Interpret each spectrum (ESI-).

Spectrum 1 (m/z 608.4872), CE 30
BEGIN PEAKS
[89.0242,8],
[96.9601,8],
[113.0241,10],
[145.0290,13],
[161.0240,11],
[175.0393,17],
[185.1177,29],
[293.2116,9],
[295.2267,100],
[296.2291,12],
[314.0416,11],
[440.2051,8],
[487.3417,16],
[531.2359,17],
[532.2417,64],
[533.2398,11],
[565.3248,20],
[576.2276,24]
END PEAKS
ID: Fragments with one fitting formula: 113.0241 C5H5O3-, 89.0242 C3H5O3-. No formula scored well. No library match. Retention 273 s.

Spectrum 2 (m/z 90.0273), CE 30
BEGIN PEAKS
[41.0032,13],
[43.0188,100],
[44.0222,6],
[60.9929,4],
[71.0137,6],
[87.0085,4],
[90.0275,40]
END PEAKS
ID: The ion is C3H5O3-. What was isolated is the M+1 isotope of that ion. Estimated probability 0.98. Retention 280 s.

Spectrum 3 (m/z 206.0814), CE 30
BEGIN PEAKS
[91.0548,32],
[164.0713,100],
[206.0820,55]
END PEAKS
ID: Mass differences fit C2H2O to 164.0713. [M-H]- of C11H13NO3, probably N-acetylphenylalanine, CC(=O)NC(Cc1ccccc1)C(=O)O. Class: Carboxylic acids and derivatives. This scan alone may not settle the call. Estimated probability 0.88. The spectrum may be mixed. Retention 283 s.
Candidates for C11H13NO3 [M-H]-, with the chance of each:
  N-acetylphenylalanine, CC(=O)NC(Cc1ccccc1)C(=O)O 88%
  none of these 12%

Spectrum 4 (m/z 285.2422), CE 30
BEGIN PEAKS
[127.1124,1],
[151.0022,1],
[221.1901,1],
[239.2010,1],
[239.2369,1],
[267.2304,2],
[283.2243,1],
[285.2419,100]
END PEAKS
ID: Mass differences fit CH2O2 to 239.2369, C2H6O to 239.2010. The ion is C17H33O3-. Class: Fatty Acyls. Estimated probability 1.00. Retention 285 s.

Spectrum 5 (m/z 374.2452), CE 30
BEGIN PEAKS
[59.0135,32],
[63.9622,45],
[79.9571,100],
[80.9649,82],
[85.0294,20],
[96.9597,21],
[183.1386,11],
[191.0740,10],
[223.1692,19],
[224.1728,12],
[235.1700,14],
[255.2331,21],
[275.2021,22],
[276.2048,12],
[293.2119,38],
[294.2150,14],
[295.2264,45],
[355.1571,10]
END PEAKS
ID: Fragments with one fitting formula: 85.0294 C4H5O2-, 59.0135 C2H3O2-. No formula scored well. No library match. Retention 291 s.

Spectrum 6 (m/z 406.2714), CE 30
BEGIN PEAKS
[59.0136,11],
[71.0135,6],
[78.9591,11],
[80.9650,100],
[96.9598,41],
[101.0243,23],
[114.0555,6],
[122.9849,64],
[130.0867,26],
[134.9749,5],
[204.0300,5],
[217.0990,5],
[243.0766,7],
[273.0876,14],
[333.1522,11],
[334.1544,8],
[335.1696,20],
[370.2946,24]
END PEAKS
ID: Mass differences fit HCl to 370.2946. Fragments with one fitting formula: 130.0867 C6H12NO2-, 114.0555 C5H8NO2-, 101.0243 C4H5O3-, 71.0135 C3H3O2-, 59.0136 C2H3O2-. No formula scored well. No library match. Retention 296 s.

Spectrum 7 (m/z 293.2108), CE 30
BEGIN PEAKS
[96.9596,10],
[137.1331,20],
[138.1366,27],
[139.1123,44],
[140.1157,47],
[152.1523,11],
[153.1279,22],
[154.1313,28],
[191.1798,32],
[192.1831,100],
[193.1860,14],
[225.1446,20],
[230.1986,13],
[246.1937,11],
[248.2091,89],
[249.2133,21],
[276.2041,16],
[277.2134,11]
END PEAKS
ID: Tentative composition C18H29O3-. Some main peaks are unassigned, so the spectrum may be mixed. Retention 302 s.

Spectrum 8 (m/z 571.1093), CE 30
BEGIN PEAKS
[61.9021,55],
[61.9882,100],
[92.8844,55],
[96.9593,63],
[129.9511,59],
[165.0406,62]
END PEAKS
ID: Reads as inorganic or metal-containing ion. Estimated probability 0.65. Retention 307 s.

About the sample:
Organism: Medicago sativa (alfalfa silage)
MS platform: Thermo Orbitrap Exploris 120
Study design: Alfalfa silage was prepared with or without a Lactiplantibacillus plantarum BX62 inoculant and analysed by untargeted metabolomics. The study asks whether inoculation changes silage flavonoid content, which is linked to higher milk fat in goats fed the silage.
Preparation in this study: Freeze-dried silage extracted with methanol:acetonitrile:water (2:2:1) with internal standards, sonicated. Kinetex C18 UPLC, Orbitrap Exploris 120, positive and negative ESI, data-dependent MS/MS.
Method: negative mode
Material: alfalfa silage
Treatment: no inoculation (water spray control)
Run details: sample source: CK Silage
Data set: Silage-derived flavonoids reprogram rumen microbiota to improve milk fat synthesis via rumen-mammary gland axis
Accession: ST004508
